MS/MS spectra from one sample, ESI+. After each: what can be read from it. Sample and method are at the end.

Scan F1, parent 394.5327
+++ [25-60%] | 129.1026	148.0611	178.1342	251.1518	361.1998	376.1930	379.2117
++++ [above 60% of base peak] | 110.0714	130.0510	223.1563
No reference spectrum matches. No confident formula. Small ions: 148.0611 C5H10NO4+, 110.0714 C5H8N3+. It comes off at 121 s.

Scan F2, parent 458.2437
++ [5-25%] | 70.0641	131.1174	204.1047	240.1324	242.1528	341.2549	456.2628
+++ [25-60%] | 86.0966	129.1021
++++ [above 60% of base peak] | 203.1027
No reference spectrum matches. No confident formula. Small ions: 86.0966 C5H12N+. It comes off at 122 s.

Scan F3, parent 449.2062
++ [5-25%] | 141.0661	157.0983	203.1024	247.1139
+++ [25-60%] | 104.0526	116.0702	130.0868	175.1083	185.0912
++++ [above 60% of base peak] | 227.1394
Ion C18H33N4O7S+, likely [M+H]+ of C18H32N4O7S; structure open. (p = 0.83). It comes off at 124 s.
Candidates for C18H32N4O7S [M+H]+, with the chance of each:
- 0.49 CSCCC(NC(=O)C(NC(=O)C(N)C(C)O)C(C)O)C(=O)N1CCCC1C(=O)O
- 0.51 not listed
Fragment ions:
- m/z 227.1394 C11H19N2O3+
- m/z 203.1024 C8H15N2O4+
- m/z 175.1083 C7H15N2O3+
- m/z 157.0983 C7H13N2O2+
- m/z 141.0661 C6H9N2O2+
- m/z 130.0868 C6H12NO2+
- m/z 116.0702 C5H10NO2+
- m/z 104.0526 C4H10NS+

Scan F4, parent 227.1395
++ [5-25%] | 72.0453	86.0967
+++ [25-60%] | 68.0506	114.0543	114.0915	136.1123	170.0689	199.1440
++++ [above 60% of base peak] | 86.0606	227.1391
Likely cyclo(L-Leu-L-4-Hyp), CC(C)CC1NC(=O)C2CC(O)CN2C1=O or a close isomer (C11H18N2O3, [M+H]+). Class: Carboxylic acids and derivatives. (p = 0.75). It comes off at 124 s.
Candidates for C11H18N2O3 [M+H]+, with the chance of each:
- 0.47 cyclo(L-Leu-L-4-Hyp), CC(C)CC1NC(=O)C2CC(O)CN2C1=O
- 0.04 CCC(C)C1NC(=O)C2CC(O)CN2C1=O
- 0.04 CC(C)CC1NC(=O)C2C(O)CCN2C1=O
- 0.45 not listed
Fragment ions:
- m/z 227.1391 precursor
- m/z 199.1440 C10H19N2O2+
- m/z 170.0689 C7H10N2O3+•
- m/z 136.1123 C9H14N+
- m/z 114.0915 C6H12NO+
- m/z 114.0543 C5H8NO2+
- m/z 86.0967 C5H12N+
- m/z 86.0606 C4H8NO+
- m/z 72.0453 C3H6NO+

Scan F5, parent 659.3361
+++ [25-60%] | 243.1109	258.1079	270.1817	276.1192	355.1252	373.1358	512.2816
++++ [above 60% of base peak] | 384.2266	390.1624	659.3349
Ion C27H47N8O11+, likely [M+H]+ of C27H46N8O11; structure open. (p = 0.88). It comes off at 125 s.
Candidates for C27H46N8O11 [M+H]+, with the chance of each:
- 0.16 CCC(C)C(N)C(=O)NCC(=O)NC(C(=O)NC(CC(N)=O)C(=O)NC(CCC(N)=O)C(=O)NC(CCC(=O)O)C(=O)O)C(C)C (in silico)
- 0.84 not listed
Fragment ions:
- m/z 659.3349 precursor
- m/z 512.2816 C21H42N3O11+
- m/z 390.1624 C14H24N5O8+
- m/z 373.1358 C14H21N4O8+
- m/z 276.1192 C10H18N3O6+
- m/z 270.1817 C13H24N3O3+
- m/z 258.1079 C8H14N6O4+•
- m/z 243.1109 C10H11N8+

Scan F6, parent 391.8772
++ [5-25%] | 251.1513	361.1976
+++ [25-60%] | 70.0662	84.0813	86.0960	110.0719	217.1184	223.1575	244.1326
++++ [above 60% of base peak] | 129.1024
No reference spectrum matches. No confident formula. Small ions: 110.0719 C5H8N3+, 84.0813 C5H10N+. It comes off at 127 s.

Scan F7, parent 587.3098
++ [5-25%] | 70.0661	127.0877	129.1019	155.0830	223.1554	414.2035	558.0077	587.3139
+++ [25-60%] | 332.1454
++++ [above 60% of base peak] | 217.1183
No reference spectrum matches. No confident formula. It comes off at 129 s.

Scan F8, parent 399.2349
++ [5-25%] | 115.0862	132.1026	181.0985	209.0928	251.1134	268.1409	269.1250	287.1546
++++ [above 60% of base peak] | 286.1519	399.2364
Ion C17H31N6O5+, likely [M+H]+ of C17H30N6O5; structure open. (p = 0.77). It comes off at 133 s.
Fragment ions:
- m/z 399.2364 precursor
- m/z 286.1519 C11H20N5O4+
- m/z 269.1250 C11H17N4O4+
- m/z 268.1409 C11H18N5O3+
- m/z 251.1134 C11H15N4O3+
- m/z 209.0928 C10H13N2O3+
- m/z 132.1026 C6H14NO2+
- m/z 115.0862 C5H11N2O+

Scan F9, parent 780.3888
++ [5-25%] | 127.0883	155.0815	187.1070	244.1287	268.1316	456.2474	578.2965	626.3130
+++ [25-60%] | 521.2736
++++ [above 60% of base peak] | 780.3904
Ion C34H54N9O12+, likely [M+H]+ of C34H53N9O12; structure open. (p = 0.78). It comes off at 135 s.
Candidates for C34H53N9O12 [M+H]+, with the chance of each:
- 0.19 CC(C)C(NC(=O)C1CCCN1C(=O)CNC(=O)C1CC(O)CN1C(=O)C1CCCN1C(=O)CN)C(=O)NCC(=O)N1CCCC1C(=O)NC(CO)C(=O)O (in silico)
- 0.81 not listed
Fragment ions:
- m/z 780.3904 precursor
- m/z 626.3130 C22H44N9O12+
- m/z 521.2736 C24H37N6O7+
- m/z 268.1316 C13H14N7+
- m/z 244.1287 C10H18N3O4+
- m/z 155.0815 C7H11N2O2+

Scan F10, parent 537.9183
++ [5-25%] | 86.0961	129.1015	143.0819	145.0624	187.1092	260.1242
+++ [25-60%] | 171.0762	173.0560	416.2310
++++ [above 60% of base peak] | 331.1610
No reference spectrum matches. No confident formula. Small ions: 173.0560 C6H9N2O4+, 171.0762 C7H11N2O3+, 143.0819 C6H11N2O2+, 86.0961 C5H12N+. It comes off at 137 s.

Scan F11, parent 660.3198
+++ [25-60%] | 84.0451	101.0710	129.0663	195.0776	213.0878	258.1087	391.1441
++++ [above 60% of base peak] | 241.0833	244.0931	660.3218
Tentative composition C27H46N7O12+. A better scan would help confirm this. (p = 0.56). It comes off at 137 s.
Fragment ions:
- m/z 660.3218 precursor
- m/z 258.1087 C10H16N3O5+
- m/z 244.0931 C9H14N3O5+
- m/z 195.0776 C9H11N2O3+
- m/z 129.0663 C5H9N2O2+
- m/z 101.0710 C4H9N2O+
- m/z 84.0451 C4H6NO+

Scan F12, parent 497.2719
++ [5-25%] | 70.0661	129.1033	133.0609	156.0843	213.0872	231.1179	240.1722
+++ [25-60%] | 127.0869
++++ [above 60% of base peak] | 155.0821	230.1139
Tentatively CCC(C)C(NC(=O)C1CCCN1C(=O)CN)C(=O)N1CCCC1C(=O)NC(CC(N)=O)C(=O)O or a related isomer (C22H36N6O7, [M+H]+). Class: Polypeptides. (p = 0.52). It comes off at 138 s.
Candidates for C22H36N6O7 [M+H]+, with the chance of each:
- 0.30 CCC(C)C(NC(=O)C1CCCN1C(=O)CN)C(=O)N1CCCC1C(=O)NC(CC(N)=O)C(=O)O
- 0.10 CC(C)CC(NC(=O)C1CCCN1C(=O)CN)C(=O)N1CCCC1C(=O)NC(CC(N)=O)C(=O)O (in silico)
- 0.60 not listed
Fragment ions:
- m/z 230.1139 C9H16N3O4+
- m/z 213.0872 C9H13N2O4+
- m/z 155.0821 C7H11N2O2+
- m/z 133.0609 C4H9N2O3+
- m/z 127.0869 C6H11N2O+
- m/z 70.0661 C4H8N+

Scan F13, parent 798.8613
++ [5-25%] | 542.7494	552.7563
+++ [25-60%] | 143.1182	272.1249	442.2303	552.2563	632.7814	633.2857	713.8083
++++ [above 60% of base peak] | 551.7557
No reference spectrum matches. No confident formula. Small ions: 143.1182 C7H15N2O+. It comes off at 140 s.

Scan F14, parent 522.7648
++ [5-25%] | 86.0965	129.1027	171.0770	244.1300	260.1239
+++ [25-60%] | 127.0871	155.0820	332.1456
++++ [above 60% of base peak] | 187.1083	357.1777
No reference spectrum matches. No confident formula. Small ions: 171.0770 C7H11N2O3+, 155.0820 C7H11N2O2+, 127.0871 C6H11N2O+, 86.0965 C5H12N+. It comes off at 140 s.

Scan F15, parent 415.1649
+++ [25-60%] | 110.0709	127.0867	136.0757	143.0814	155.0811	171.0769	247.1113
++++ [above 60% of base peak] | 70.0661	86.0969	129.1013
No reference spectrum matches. No confident formula. Small ions: 171.0769 C7H11N2O3+, 143.0814 C6H11N2O2+, 136.0757 C8H10NO+, 127.0867 C6H11N2O+, 86.0969 C5H12N+. It comes off at 141 s.

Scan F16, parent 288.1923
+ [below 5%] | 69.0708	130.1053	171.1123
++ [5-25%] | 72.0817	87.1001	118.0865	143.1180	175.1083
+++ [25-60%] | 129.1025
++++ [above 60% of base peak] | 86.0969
Tentatively Ile-Gly-Val, CCC(C)C(N)C(=O)NCC(=O)NC(C(=O)O)C(C)C or a related isomer (C13H25N3O4, [M+H]+). Class: Polypeptides. (p = 0.56). It comes off at 141 s.
Candidates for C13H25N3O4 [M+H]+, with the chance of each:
- 0.56 Ile-Gly-Val, CCC(C)C(N)C(=O)NCC(=O)NC(C(=O)O)C(C)C
- 0.06 Leu-Gly-Val, CC(C)CC(N)C(=O)NCC(=O)NC(C(=O)O)C(C)C
- 0.38 not listed
Fragment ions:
- m/z 175.1083 C7H15N2O3+
- m/z 143.1180 C7H15N2O+
- m/z 118.0865 C5H12NO2+
- m/z 86.0969 C5H12N+
- m/z 72.0817 C4H10N+
- m/z 69.0708 C5H9+

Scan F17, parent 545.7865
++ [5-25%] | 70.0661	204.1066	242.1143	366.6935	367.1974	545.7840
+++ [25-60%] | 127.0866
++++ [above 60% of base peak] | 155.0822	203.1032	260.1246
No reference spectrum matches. No confident formula. Small ions: 155.0822 C7H11N2O2+, 127.0866 C6H11N2O+. It comes off at 141 s.

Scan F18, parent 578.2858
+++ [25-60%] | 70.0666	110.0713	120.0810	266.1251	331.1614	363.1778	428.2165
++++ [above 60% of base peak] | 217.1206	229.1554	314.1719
Tentative composition C24H44N5O9S+. The call may need more than this one scan. (p = 0.77). It comes off at 142 s.
Fragment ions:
- m/z 428.2165 C20H32N2O8+•
- m/z 363.1778 C15H27N2O8+
- m/z 331.1614 C13H23N4O6+
- m/z 314.1719 C14H24N3O5+
- m/z 266.1251 C11H16N5O3+
- m/z 229.1554 C11H21N2O3+
- m/z 217.1206 C12H15N3O+•
- m/z 120.0810 C8H10N+
- m/z 110.0713 C5H8N3+

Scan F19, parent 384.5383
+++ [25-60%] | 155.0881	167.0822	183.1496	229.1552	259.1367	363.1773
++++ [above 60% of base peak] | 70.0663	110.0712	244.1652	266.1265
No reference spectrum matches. No confident formula. Small ions: 167.0822 C8H11N2O2+, 110.0712 C5H8N3+. It comes off at 142 s.

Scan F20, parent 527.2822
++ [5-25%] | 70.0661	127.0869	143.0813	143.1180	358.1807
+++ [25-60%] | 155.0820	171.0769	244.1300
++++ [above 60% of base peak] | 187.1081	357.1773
Ion C23H39N6O8+, likely [M+H]+ of C23H38N6O8; structure open. (p = 0.75). It comes off at 142 s.
Fragment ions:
- m/z 357.1773 C15H25N4O6+
- m/z 244.1300 C10H18N3O4+
- m/z 187.1081 C8H15N2O3+
- m/z 171.0769 C7H11N2O3+
- m/z 155.0820 C7H11N2O2+
- m/z 143.1180 C7H15N2O+
- m/z 143.0813 C6H11N2O2+
- m/z 127.0869 C6H11N2O+
- m/z 70.0661 C4H8N+

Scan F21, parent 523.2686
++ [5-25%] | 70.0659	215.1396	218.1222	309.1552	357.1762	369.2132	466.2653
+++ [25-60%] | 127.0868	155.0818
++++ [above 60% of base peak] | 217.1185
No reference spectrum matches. No confident formula. Small ions: 155.0818 C7H11N2O2+, 127.0868 C6H11N2O+. It comes off at 143 s.

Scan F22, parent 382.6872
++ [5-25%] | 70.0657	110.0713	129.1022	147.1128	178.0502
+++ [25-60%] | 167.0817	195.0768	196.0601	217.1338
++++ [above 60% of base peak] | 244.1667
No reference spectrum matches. No confident formula. Small ions: 167.0817 C8H11N2O2+, 147.1128 C6H15N2O2+, 110.0713 C5H8N3+, 70.0657 C4H8N+. It comes off at 143 s.

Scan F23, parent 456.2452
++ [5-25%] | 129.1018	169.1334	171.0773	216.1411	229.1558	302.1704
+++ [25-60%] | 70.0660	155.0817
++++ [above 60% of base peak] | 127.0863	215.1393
Ion C20H34N5O7+, likely [M+H]+ of C20H33N5O7; structure open. (p = 0.85). It comes off at 144 s.
Candidates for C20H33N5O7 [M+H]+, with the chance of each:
- 0.17 CC(C)C(NC(=O)C1CCCN1C(=O)C(CO)NC(=O)C1CCCN1C(=O)CN)C(=O)O (in silico)
- 0.83 not listed
Fragment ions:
- m/z 229.1558 C11H21N2O3+
- m/z 215.1393 C10H19N2O3+
- m/z 171.0773 C7H11N2O3+
- m/z 169.1334 C9H17N2O+
- m/z 155.0817 C7H11N2O2+
- m/z 127.0863 C6H11N2O+
- m/z 70.0660 C4H8N+

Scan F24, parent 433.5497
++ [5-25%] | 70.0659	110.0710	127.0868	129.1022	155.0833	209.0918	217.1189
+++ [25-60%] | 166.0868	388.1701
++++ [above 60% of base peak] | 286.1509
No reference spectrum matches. No confident formula. Small ions: 166.0868 C9H12NO2+, 127.0868 C6H11N2O+, 110.0710 C5H8N3+. It comes off at 144 s.

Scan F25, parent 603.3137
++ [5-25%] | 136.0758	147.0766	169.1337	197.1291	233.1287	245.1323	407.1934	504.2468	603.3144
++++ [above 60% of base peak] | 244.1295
Likely CC(C)C(N)C(=O)N1CCCC1C(=O)NC(Cc1ccc(O)cc1)C(=O)N1CCCC1C(=O)NC(CCC(N)=O)C(=O)O or a close isomer (C29H42N6O8, [M+H]+). Class: Polypeptides. (p = 0.78). It comes off at 145 s.
Candidates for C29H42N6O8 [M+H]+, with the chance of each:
- 0.78 CC(C)C(N)C(=O)N1CCCC1C(=O)NC(Cc1ccc(O)cc1)C(=O)N1CCCC1C(=O)NC(CCC(N)=O)C(=O)O
- 0.22 not listed
Fragment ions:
- m/z 603.3144 precursor
- m/z 504.2468 C24H34N5O7+
- m/z 407.1934 C19H27N4O6+
- m/z 244.1295 C10H18N3O4+
- m/z 233.1287 C13H17N2O2+
- m/z 197.1291 C10H17N2O2+
- m/z 169.1337 C9H17N2O+
- m/z 147.0766 C5H11N2O3+
- m/z 136.0758 C8H10NO+

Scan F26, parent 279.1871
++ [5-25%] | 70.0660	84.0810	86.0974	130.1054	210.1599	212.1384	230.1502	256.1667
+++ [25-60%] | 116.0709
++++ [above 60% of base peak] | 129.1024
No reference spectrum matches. No confident formula. Small ions: 116.0709 C5H10NO2+, 84.0810 C5H10N+. It comes off at 146 s.

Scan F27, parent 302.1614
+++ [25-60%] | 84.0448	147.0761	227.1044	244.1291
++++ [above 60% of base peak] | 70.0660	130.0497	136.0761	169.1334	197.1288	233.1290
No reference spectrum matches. No confident formula. Small ions: 136.0761 C8H10NO+, 130.0497 C5H8NO3+, 84.0448 C4H6NO+. It comes off at 147 s.

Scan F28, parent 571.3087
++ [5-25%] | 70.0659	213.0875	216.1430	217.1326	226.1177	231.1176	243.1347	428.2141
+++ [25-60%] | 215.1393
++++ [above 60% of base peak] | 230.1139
Tentative composition C25H43N6O9+. (p = 0.57). It comes off at 148 s.
Candidates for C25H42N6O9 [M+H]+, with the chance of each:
- 0.29 CCC(C)C(NC(=O)C(N)CCC(=O)O)C(=O)NC(C(=O)N1CCCC1C(=O)NC(CC(N)=O)C(=O)O)C(C)C
- 0.71 not listed
Fragment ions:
- m/z 428.2141 C18H30N5O7+
- m/z 243.1347 C11H19N2O4+
- m/z 230.1139 C9H16N3O4+
- m/z 215.1393 C10H19N2O3+
- m/z 213.0875 C9H13N2O4+
- m/z 70.0659 C4H8N+

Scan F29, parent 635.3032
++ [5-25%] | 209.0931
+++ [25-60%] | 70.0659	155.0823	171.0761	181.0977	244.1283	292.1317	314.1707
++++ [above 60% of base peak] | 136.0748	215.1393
Tentative composition C29H43N6O10+. A better scan would help confirm this. (p = 0.68). It comes off at 148 s.
Fragment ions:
- m/z 314.1707 C14H24N3O5+
- m/z 244.1283 C8H16N6O3+•
- m/z 215.1393 C10H19N2O3+
- m/z 209.0931 C10H13N2O3+
- m/z 181.0977 C9H13N2O2+
- m/z 171.0761 C7H11N2O3+
- m/z 155.0823 C7H11N2O2+
- m/z 136.0748 C6H8N4+•
- m/z 70.0659 C4H8N+

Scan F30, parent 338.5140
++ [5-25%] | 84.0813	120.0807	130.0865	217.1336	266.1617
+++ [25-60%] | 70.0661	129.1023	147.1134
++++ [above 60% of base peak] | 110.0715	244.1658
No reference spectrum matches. No confident formula. Small ions: 130.0865 C6H12NO2+, 120.0807 C8H10N+, 110.0715 C5H8N3+, 84.0813 C5H10N+. It comes off at 149 s.

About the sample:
Sample origin: Bifidobacterium longum subsp. infantis
MS platform: impact HD
Sample: medium: diluted BHI; treatment: reference chemical compound mix; setting: anaerobic; strain: ATCC 15697; time: 48 h; material: bacterial culture; extract: methanol-water (1:1)
Data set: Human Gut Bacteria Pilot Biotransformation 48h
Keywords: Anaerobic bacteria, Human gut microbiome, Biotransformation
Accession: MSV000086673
